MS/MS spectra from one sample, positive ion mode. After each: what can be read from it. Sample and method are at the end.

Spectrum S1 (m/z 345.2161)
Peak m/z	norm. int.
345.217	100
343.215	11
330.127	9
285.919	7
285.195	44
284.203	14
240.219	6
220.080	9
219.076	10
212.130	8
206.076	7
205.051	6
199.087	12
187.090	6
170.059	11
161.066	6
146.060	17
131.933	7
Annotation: Ion formula probably C20H29N2O3+. A better scan would help confirm this. RT 4.8 min.

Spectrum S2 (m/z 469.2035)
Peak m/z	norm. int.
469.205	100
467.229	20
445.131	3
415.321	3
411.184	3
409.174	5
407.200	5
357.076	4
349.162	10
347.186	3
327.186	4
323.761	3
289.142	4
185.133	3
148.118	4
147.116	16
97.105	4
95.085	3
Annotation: Ion formula probably C21H34NaO10+. A better scan would help confirm this. RT 4.9 min.

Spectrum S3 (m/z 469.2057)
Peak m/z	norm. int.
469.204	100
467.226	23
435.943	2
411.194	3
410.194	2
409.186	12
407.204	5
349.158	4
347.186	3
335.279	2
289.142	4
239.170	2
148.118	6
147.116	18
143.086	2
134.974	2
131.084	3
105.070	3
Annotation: Ion formula probably C21H34NaO10+. A better scan would help confirm this. RT 4.9 min.
Peak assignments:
  m/z 105.070 C8H9+
  m/z 143.086 C11H11+
  m/z 147.116 C11H15+
  m/z 289.142 C15H22NaO4+
  m/z 347.186 C20H27O5+
  m/z 407.204 C20H32NaO7+ loss of CH2O3
  m/z 409.186 C21H29O8+ loss of H5NaO2
  m/z 469.204 precursor

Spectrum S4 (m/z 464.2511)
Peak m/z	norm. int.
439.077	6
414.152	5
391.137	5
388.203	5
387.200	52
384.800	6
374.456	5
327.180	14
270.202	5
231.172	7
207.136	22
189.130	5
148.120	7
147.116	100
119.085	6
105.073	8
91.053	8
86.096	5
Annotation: Ion C21H38NO10+, likely [M+NH4]+ of C21H34O10; structure open. A better scan would help confirm this. RT 4.9 min.
Peak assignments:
  m/z 91.053 C7H7+
  m/z 119.085 C9H11+
  m/z 147.116 C11H15+
  m/z 327.180 C17H27O6+
  m/z 387.200 C19H31O8+ loss of C2H7NO2

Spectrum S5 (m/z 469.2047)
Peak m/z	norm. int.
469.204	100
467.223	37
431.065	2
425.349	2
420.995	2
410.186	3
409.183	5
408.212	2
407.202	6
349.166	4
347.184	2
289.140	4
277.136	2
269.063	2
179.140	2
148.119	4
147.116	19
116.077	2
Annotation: Ion formula probably C21H34NaO10+. A better scan would help confirm this. RT 4.9 min.

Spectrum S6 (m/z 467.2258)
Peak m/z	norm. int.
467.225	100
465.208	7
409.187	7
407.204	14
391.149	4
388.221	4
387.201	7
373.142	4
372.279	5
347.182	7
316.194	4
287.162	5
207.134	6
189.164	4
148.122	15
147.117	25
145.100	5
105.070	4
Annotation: Ion formula probably C22H36NaO9+. A better scan would help confirm this. RT 4.9 min.
Peak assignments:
  m/z 105.070 C8H9+
  m/z 145.100 C11H13+
  m/z 147.117 C11H15+
  m/z 189.164 C14H21+
  m/z 207.134 C11H20NaO2+
  m/z 287.162 C16H24NaO3+
  m/z 387.201 C19H31O8+ loss of C3H5NaO
  m/z 388.221 C21H33NaO5+•
  m/z 407.204 C20H32NaO7+ loss of C2H4O2
  m/z 467.225 precursor

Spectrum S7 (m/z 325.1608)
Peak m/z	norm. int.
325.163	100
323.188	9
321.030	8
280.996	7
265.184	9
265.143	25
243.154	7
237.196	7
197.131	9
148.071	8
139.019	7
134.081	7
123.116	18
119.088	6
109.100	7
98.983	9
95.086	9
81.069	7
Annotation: Ion formula probably C15H26NaO6+. A better scan would help confirm this. RT 4.9 min.

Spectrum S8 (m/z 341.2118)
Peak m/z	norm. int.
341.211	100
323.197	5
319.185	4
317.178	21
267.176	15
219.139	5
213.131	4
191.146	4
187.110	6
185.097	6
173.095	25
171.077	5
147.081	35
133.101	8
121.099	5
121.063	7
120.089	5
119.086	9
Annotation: Composition C22H29O3+; not identified further. RT 4.9 min.

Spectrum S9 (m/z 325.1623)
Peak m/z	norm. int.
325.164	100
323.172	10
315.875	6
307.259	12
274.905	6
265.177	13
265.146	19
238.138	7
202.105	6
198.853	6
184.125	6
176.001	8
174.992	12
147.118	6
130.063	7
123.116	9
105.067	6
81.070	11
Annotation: Small ions: 123.116 C9H15+, 81.070 C6H9+. RT 4.9 min.

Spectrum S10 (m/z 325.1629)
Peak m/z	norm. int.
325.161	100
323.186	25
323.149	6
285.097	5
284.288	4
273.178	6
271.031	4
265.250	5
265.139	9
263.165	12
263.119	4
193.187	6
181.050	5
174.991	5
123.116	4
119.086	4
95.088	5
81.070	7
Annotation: Ion formula probably C15H26NaO6+. A better scan would help confirm this. RT 4.9 min.

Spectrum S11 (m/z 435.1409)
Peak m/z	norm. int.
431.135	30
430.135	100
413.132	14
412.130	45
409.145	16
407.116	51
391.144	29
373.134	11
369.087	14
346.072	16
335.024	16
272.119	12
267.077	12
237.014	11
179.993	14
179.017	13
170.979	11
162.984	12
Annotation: Ion formula probably C23H24NaO7+. Much of the strong signal is not assigned to this ion. RT 4.9 min.

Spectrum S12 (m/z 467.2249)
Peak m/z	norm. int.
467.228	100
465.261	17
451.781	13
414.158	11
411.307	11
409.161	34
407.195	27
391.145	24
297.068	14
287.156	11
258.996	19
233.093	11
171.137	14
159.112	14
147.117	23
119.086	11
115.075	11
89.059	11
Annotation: Small ions: 147.117 C11H15+, 119.086 C9H11+, 89.059 C4H9O2+. RT 4.9 min.

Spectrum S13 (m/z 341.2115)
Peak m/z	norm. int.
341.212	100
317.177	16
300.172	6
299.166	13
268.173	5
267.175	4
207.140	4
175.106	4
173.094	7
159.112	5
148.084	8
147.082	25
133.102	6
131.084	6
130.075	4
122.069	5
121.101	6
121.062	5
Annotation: Ion formula probably C22H29O3+. RT 4.9 min.

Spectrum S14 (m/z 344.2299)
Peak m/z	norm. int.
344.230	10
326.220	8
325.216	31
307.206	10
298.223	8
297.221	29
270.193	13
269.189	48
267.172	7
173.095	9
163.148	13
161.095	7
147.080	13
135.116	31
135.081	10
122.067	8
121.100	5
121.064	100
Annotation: Small ions: 163.148 C12H19+, 135.116 C10H15+, 135.081 C9H11O+. RT 5.0 min.

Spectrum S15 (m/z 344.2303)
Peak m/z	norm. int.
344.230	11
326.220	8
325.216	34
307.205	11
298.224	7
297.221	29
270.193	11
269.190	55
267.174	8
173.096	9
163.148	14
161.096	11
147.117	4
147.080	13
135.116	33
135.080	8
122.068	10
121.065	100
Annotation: Small ions: 163.148 C12H19+, 135.116 C10H15+. RT 5.0 min.

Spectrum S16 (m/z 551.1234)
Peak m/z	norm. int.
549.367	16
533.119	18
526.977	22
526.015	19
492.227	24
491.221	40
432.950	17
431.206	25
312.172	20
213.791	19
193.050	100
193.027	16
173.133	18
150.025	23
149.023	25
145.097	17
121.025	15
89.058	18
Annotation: Small ions: 173.133 C13H17+, 145.097 C6H13N2O2+. RT 5.0 min.

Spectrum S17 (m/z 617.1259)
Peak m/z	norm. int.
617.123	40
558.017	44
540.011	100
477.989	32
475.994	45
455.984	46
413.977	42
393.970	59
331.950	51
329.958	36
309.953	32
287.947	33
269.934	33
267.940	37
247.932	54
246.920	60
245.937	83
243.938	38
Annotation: Composition C30H26NaO13+; not identified further. This ion alone may not settle the call. Much of the strong signal is not assigned to this ion. RT 5.0 min.

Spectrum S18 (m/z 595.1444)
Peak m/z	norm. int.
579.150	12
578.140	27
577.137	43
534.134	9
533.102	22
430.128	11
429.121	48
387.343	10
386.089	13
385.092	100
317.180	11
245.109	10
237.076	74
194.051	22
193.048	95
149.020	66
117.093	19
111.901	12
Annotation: Ion C30H27O13+, likely [M+H]+ of C30H26O13; structure open. A better scan would help confirm this. RT 5.1 min.
Candidates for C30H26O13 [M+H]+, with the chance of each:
  0.39 O=C(O)c1ccc(C(=O)OCCOC(=O)c2ccc(C(=O)OCCOC(=O)c3ccc(C(=O)OCCO)cc3)cc2)cc1
  0.03 O=C(O)c1ccc(C(=O)OCCOCCOCCOC(=O)c2ccc(C(=O)OC(=O)c3cccc(C(=O)O)c3)cc2)cc1
  0.58 something else
Peak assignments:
  m/z 193.048 C10H9O4+
  m/z 237.076 C12H13O5+
  m/z 385.092 C20H17O8+
  m/z 578.140 C30H26O12+•

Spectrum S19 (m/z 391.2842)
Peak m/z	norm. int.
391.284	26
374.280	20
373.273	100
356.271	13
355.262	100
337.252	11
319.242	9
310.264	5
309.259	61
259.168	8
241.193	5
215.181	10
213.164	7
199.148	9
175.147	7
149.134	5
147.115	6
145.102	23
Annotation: Tentatively 12-Ketolithocholic acid, CC(CCC(=O)O)C1CCC2C3CCC4CC(O)CCC4(C)C3CC(=O)C12C (C24H38O4, [M+H]+). Likely class: Steroids and steroid derivatives. RT 5.1 min.
Candidates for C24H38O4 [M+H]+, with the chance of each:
  0.58 12-Ketolithocholic acid, CC(CCC(=O)O)C1CCC2C3CCC4CC(O)CCC4(C)C3CC(=O)C12C
  0.07 CC(CCC(=O)O)C1CCC2C3CCC4CCCCC4(C)C3C(=O)C(O)C12C
  0.04 3beta-Hydroxy-11-oxo-5beta-cholan-24-oic Acid, CC(CCC(=O)O)C1CCC2C3CCC4CC(O)CCC4(C)C3C(=O)CC12C
  0.04 3a,7k-chenodeoxy-cholic-acid, CC(CCC(=O)O)C1CCC2C3C(=O)CC4CC(O)CCC4(C)C3CCC12C
  0.04 7beta-Hydroxy-12-oxo-5beta-cholan-24-oic Acid, CC(CCC(=O)O)C1CCC2C3C(O)CC4CCCCC4(C)C3CC(=O)C12C
  0.23 something else
Peak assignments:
  m/z 145.102 C11H13+
  m/z 147.115 C11H15+
  m/z 175.147 C13H19+
  m/z 199.148 C15H19+
  m/z 213.164 C16H21+
  m/z 241.193 C18H25+
  m/z 259.168 C17H23O2+
  m/z 319.242 C24H31+ loss of H8O4
  m/z 337.252 C24H33O+ loss of 3 H2O
  m/z 355.262 C24H35O2+ loss of 2 H2O
  m/z 356.271 C24H36O2+•
  m/z 373.273 C24H37O3+ loss of H2O
  m/z 374.280 C24H38O3+•
  m/z 391.284 precursor

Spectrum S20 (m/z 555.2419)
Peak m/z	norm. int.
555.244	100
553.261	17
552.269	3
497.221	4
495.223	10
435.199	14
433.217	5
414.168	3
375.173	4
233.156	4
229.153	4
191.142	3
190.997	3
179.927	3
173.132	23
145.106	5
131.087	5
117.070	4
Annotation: Small ions: 173.132 C13H17+, 117.070 C9H9+. RT 5.1 min.

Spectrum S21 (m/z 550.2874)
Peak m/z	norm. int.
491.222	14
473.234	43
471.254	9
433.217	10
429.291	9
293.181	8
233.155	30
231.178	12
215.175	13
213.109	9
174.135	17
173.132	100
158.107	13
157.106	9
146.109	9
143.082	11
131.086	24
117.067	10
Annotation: Ion formula probably C25H44NO12+. A better scan would help confirm this. RT 5.1 min.
Peak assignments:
  m/z 173.132 C13H17+
  m/z 471.254 C24H39O9+ loss of CH5NO3
  m/z 473.234 C23H37O10+ loss of C2H7NO2

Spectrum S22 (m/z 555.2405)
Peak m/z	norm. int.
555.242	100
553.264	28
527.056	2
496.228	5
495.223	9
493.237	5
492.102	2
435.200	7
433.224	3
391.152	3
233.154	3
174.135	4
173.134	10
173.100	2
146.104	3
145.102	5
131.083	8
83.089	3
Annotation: Ion formula probably C25H40NaO12+. RT 5.1 min.

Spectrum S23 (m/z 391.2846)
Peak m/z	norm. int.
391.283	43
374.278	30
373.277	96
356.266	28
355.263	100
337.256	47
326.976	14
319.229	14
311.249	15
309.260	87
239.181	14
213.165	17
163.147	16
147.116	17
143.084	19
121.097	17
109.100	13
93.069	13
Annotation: Composition C24H39O4+; not identified further. RT 5.1 min.

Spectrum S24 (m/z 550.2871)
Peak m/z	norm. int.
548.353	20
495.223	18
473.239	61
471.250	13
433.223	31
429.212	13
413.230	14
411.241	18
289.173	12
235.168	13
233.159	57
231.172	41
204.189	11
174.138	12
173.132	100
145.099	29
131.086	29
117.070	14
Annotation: Ion formula probably C25H44NO12+. A better scan would help confirm this. RT 5.1 min.
Peak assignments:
  m/z 117.070 C9H9+
  m/z 131.086 C10H11+
  m/z 173.132 C13H17+
  m/z 231.172 C16H23O+
  m/z 235.168 C15H23O2+
  m/z 429.212 C21H33O9+
  m/z 433.223 C24H33O7+
  m/z 473.239 C23H37O10+ loss of C2H7NO2

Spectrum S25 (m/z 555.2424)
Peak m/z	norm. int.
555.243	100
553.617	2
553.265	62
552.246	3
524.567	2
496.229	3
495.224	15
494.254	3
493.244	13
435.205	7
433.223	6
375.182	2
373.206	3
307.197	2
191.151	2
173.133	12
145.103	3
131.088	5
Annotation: Ion formula probably C25H40NaO12+. A better scan would help confirm this. RT 5.1 min.

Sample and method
Organism: Homo sapiens
MS platform: maXis impact HD
Study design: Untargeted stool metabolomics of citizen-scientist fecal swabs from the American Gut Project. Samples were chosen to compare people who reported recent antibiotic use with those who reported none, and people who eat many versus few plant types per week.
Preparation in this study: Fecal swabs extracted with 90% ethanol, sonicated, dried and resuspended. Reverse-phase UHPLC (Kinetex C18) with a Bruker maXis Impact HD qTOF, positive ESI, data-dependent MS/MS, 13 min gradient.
Extract: 90% ethanol-water
Material: stool (fecal swab)
Method: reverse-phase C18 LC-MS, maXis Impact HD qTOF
Data set: American Gut Phase 1 - Metabolomics
MassIVE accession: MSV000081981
